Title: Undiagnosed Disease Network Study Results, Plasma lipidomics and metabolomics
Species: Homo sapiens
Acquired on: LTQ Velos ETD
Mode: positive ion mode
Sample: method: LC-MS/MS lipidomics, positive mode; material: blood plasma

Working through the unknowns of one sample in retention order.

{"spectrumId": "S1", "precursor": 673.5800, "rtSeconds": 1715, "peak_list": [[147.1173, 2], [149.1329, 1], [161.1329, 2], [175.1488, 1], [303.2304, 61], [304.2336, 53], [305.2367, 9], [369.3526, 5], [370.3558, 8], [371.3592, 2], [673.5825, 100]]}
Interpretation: Tentatively the lipid CE 18:2 (C45H76O2, [M+Na]+). The selected precursor is its M+2 isotope peak. (p = 0.51)

{"spectrumId": "S2", "precursor": 671.5738, "chargeState": "1+", "rtSeconds": 1717, "peak_list": [[95.0854, 2], [109.1013, 2], [135.1172, 3], [147.1172, 5, "C11H15+"], [149.1327, 2], [161.1329, 5, "C12H17+"], [175.1484, 3], [303.2300, 100, "C18H32NaO2+"], [304.2335, 14], [369.3524, 15, "C27H45+"], [370.3557, 3], [671.5755, 83, "C45H76NaO2+ (precursor)"]]}
Interpretation: Tentatively the lipid CE 18:2 (C45H76O2, [M+Na]+). (p = 0.57)

{"spectrumId": "S3", "precursor": 692.6334, "chargeState": "1+", "rtSeconds": 1718, "peak_list": [[369.3614, 100], [370.1203, 2], [674.5768, 5], [675.6104, 11, "C47H79O2+ (loss of NH3)"]]}
Interpretation: Best ion formula, uncertain: C47H82NO2+. (p = 0.78)

{"spectrumId": "S4", "precursor": 697.5889, "chargeState": "1+", "rtSeconds": 1720, "peak_list": [[95.0855, 2], [109.1013, 3], [135.1172, 3], [147.1172, 5, "C11H15+"], [149.1329, 3], [161.1329, 5, "C12H17+"], [175.1485, 3], [311.2953, 4, "C20H39O2+"], [312.2991, 3], [329.2460, 100, "C20H34NaO2+"], [330.2494, 11], [369.3525, 12, "C27H45+"], [697.5908, 69, "C47H78NaO2+ (precursor)"]]}
Interpretation: Likely formula C47H78O2 ([M+Na]+, ion C47H78NaO2+). Likely class: Steroids and steroid derivatives. (p = 0.94)

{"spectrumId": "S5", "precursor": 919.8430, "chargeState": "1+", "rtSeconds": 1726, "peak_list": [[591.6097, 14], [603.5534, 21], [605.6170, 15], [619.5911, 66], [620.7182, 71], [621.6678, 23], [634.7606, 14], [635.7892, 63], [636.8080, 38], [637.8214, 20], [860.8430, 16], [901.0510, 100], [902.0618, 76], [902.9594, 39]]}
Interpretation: Best ion formula, uncertain: C57H111N2O6+. Another ion of the same compound would help confirm this.

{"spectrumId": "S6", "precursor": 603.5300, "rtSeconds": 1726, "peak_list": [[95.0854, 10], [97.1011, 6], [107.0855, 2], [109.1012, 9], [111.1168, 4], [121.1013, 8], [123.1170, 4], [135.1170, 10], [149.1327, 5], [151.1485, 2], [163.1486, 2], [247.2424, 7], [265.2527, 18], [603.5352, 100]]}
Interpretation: Small ions: 163.1486 C12H19+, 151.1485 C11H19+, 149.1327 C11H17+, 135.1170 C10H15+, 123.1170 C9H15+, 121.1013 C9H13+, 111.1168 C8H15+, 109.1012 C8H13+, 107.0855 C8H11+, 97.1011 C7H13+, 95.0854 C7H11+.

{"spectrumId": "S7", "precursor": 904.8326, "chargeState": "1+", "rtSeconds": 1728, "peak_list": [[577.5796, 4], [603.6916, 56], [605.5870, 100, "C40H77O3+"], [607.5651, 4], [631.6346, 4], [887.8608, 13]]}
Interpretation: Best ion formula, uncertain: C57H110NO6+.

{"spectrumId": "S8", "precursor": 579.5342, "chargeState": "1+", "rtSeconds": 1728, "peak_list": [[95.0854, 55, "C7H11+"], [96.0888, 3], [97.1011, 22, "C7H13+"], [109.1013, 41, "C8H13+"], [111.1169, 10, "C8H15+"], [123.1170, 24, "C9H15+"], [125.1327, 3, "C9H17+"], [137.1328, 11, "C10H17+"], [151.1484, 5, "C11H19+"], [165.1640, 3, "C12H21+"], [221.2270, 3, "C16H29+"], [239.2376, 15, "C16H31O+"], [267.2690, 8, "C18H35O+"], [579.5351, 100, "C37H71O4+ (precursor)"]]}
Interpretation: Best ion formula, uncertain: C37H71O4+.

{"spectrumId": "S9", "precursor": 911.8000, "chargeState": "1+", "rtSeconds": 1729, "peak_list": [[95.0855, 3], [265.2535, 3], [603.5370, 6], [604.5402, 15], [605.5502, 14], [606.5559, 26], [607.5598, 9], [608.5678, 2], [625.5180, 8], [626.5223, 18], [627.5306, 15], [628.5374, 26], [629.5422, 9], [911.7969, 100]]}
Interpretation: Small ions: 95.0855 C7H11+.

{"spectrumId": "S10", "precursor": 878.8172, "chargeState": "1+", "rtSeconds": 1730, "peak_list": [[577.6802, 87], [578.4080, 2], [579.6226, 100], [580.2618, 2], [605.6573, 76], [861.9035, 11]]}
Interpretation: The ion is C55H108NO6+. This scan alone may not settle the call.

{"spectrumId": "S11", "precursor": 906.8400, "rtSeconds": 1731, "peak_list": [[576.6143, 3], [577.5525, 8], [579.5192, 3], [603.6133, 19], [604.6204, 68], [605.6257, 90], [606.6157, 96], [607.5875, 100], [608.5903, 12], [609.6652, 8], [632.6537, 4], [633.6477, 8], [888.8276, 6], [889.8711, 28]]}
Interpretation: The ion is C57H110NO6+. The selected precursor is its M+2 isotope peak.

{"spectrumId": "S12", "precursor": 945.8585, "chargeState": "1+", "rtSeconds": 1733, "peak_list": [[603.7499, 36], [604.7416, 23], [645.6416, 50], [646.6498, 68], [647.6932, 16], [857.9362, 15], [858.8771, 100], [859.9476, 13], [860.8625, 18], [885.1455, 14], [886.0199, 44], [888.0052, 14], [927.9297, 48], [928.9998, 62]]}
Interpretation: Best ion formula, uncertain: C59H113N2O6+. Another ion of the same compound would help confirm this.

{"spectrumId": "S13", "precursor": 263.2695, "chargeState": "1+", "rtSeconds": 1740, "peak_list": [[104.9923, 5], [132.1385, 100, "C7H18NO+ (loss of C7H17NO)"]]}
Interpretation: Best ion formula, uncertain: C14H35N2O2+. (p = 0.74)

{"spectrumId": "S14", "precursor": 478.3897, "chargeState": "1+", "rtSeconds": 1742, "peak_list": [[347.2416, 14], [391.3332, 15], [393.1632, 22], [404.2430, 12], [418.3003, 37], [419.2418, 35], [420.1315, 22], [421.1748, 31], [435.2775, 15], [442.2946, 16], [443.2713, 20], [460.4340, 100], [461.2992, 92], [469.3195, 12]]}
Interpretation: Best ion formula, uncertain: C29H52NO4+. This scan alone may not settle the call.

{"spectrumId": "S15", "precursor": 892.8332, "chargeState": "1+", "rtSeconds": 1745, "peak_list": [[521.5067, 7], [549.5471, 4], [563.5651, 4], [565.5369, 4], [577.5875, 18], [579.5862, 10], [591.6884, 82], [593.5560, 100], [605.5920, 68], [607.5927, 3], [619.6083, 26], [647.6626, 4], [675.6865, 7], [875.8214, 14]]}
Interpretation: Best ion formula, uncertain: C56H110NO6+.
